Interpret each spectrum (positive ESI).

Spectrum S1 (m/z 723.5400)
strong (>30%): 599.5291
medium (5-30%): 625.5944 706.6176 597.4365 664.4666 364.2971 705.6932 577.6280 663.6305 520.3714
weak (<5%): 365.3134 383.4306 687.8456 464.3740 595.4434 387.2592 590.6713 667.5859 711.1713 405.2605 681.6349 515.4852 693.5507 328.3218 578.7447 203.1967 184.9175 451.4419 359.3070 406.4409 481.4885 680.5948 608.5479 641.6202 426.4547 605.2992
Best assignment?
Precursor loses C3H9N to 664.4666. Candidate ion formulas, none certain: C39H77N2NaO6P+ 0.10. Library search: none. Eluted at 5164 s.

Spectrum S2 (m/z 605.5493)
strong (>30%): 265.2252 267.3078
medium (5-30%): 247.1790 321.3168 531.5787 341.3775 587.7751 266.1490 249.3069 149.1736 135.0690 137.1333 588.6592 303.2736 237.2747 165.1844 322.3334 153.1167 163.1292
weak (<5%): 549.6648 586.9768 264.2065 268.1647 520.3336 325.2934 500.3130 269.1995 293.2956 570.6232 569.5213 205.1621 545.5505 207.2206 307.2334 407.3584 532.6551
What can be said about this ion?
Ion formula probably C39H73O4+. This scan alone may not settle the call. Eluted at 5127 s.

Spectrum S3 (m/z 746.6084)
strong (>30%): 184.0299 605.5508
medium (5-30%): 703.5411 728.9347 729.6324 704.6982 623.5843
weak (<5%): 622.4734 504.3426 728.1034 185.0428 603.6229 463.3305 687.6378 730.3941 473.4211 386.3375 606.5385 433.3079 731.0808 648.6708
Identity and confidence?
Candidate ion formulas, none certain: C49H80NO4+ 0.21. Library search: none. Eluted at 5187 s.

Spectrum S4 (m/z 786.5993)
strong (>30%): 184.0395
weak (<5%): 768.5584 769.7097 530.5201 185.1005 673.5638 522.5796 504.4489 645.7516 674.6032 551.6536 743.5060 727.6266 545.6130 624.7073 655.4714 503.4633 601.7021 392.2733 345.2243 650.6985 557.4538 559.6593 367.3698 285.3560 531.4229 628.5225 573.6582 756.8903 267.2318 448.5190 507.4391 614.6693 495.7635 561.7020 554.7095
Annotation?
Ion formula probably C44H85NO8P+. Likely class: Glycerophospholipids. Eluted at 5153 s.

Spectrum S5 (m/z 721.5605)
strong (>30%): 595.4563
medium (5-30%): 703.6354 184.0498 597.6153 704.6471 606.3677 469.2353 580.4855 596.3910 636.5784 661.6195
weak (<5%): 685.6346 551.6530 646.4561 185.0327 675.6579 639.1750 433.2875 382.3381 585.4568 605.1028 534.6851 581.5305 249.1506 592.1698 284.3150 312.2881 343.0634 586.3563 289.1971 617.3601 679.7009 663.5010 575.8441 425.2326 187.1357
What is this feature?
Ion formula probably C42H78N2O5P+. This scan alone may not settle the call. Eluted at 5130 s.

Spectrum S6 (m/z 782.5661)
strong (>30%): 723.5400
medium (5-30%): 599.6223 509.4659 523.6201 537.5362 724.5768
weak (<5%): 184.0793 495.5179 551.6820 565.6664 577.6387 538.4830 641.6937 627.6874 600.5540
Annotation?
Ion formula C42H82NNaO8P+; adduct and structure open. This scan alone may not settle the call. Some main peaks are unassigned, so the spectrum may be mixed. Eluted at 5181 s.

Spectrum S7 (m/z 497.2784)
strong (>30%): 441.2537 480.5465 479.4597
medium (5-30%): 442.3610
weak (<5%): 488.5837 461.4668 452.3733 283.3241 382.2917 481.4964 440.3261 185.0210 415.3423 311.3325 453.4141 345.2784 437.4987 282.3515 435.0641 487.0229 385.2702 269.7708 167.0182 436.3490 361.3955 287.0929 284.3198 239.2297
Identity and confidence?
Ion formula C28H43NaO4P+; adduct and structure open. This ion alone may not settle the call. Eluted at 5167 s.

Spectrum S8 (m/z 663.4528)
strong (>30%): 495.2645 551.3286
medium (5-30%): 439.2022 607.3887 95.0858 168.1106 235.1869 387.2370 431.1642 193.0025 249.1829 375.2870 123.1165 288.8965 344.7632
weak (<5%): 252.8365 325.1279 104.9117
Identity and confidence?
Likely Tris(2,4-di-tert-butylphenyl)phosphate, CC(C)(C)c1ccc(OP(=O)(Oc2ccc(C(C)(C)C)cc2C(C)(C)C)Oc2ccc(C(C)(C)C)cc2C(C)(C)C)c(C(C)(C)C)c1 or a close isomer (C42H63O4P, [M+H]+). Likely class: Organic phosphoric acids and derivatives. Eluted at 5079 s.
Candidates for C42H63O4P [M+H]+, with the chance of each: 0.42 Tris(2,4-di-tert-butylphenyl)phosphate, CC(C)(C)c1ccc(OP(=O)(Oc2ccc(C(C)(C)C)cc2C(C)(C)C)Oc2ccc(C(C)(C)C)cc2C(C)(C)C)c(C(C)(C)C)c1; 0.04 tris(3,5-ditert-butylphenyl) phosphate, CC(C)(C)c1cc(OP(=O)(Oc2cc(C(C)(C)C)cc(C(C)(C)C)c2)Oc2cc(C(C)(C)C)cc(C(C)(C)C)c2)cc(C(C)(C)C)c1; 0.54 none of these

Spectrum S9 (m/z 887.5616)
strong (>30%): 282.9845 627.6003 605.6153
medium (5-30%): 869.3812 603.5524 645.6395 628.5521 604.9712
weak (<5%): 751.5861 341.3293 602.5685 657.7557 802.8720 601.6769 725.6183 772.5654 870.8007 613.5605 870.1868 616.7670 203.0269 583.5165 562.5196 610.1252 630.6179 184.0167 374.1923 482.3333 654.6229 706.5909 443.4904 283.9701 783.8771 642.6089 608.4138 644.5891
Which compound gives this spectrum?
Tentatively the lipid PI 38:4 (C47H83O13P, [M+H]+). This scan alone may not settle the call. Eluted at 5150 s.

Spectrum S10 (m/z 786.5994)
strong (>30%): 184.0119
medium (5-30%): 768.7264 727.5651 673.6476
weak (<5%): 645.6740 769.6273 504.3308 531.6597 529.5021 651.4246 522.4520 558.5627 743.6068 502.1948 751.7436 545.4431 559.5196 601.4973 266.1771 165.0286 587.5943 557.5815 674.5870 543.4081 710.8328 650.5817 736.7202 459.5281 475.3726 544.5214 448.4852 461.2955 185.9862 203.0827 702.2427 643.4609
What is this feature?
Ion formula probably C44H85NO8P+. Eluted at 5086 s.

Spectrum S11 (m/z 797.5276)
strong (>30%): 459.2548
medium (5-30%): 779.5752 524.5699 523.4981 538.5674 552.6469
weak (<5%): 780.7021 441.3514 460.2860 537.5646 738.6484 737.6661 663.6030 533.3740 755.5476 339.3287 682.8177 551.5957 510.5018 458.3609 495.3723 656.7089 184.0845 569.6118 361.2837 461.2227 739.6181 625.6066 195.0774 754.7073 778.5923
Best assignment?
Ion formula probably C42H79NaO10P+. This scan alone may not settle the call. Eluted at 5132 s.

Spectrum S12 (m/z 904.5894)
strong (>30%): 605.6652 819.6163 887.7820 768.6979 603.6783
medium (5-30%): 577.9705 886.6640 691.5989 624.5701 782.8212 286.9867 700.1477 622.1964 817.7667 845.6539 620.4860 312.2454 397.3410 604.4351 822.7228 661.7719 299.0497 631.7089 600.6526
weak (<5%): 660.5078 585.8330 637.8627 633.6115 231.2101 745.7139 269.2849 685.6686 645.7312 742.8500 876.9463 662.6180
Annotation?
Ion formula probably C47H87NO13P+. Eluted at 5162 s.

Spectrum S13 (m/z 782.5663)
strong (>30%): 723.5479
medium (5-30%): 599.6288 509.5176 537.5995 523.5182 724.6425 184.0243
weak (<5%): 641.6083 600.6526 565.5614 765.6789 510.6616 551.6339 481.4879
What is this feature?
Ion formula C42H82NNaO8P+; adduct and structure open. This scan alone may not settle the call. Eluted at 5116 s.

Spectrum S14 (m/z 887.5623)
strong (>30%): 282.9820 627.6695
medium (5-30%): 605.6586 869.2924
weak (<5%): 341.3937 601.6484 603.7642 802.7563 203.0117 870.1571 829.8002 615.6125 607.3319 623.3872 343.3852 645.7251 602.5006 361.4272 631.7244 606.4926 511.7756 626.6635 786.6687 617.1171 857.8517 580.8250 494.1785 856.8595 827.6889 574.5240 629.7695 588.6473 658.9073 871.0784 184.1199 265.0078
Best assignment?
Ion formula probably C47H84O13P+. This scan alone may not settle the call. Some main peaks are unassigned, so the spectrum may be mixed. Eluted at 5087 s.

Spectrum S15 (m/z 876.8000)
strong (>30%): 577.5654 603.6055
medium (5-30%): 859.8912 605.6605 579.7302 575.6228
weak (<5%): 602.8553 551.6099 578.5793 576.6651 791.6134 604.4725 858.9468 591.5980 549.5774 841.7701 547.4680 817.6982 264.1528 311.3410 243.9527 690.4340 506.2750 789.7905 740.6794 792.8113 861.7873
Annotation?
Ion formula C55H106NO6+; adduct and structure open. This scan alone may not settle the call. Eluted at 5103 s.

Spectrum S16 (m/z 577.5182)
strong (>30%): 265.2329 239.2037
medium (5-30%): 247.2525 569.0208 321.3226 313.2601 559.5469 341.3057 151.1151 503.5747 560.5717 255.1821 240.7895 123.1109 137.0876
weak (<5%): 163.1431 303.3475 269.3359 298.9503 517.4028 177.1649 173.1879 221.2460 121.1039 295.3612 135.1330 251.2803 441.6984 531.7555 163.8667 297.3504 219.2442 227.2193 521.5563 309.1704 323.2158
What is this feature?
Ion formula C37H69O4+; adduct and structure open. This scan alone may not settle the call. Some main peaks are unassigned, so the spectrum may be mixed. Eluted at 5129 s.

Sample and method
Sample origin: Homo sapiens
MS platform: LTQ Orbitrap Velos
Preparation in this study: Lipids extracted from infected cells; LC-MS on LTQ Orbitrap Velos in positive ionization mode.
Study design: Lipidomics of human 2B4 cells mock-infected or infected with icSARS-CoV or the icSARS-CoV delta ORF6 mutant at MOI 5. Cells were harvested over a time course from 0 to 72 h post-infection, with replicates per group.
Run details: strain: 2B4; dose: MOI 5; material: cells; time: 48 h post-infection; treatment: icSARS-CoV delta ORF6 mutant infection; method: lipidomics, positive ionization, LTQ Orbitrap Velos
Study: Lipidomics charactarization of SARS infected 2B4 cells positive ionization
Tags: proteomics
Repository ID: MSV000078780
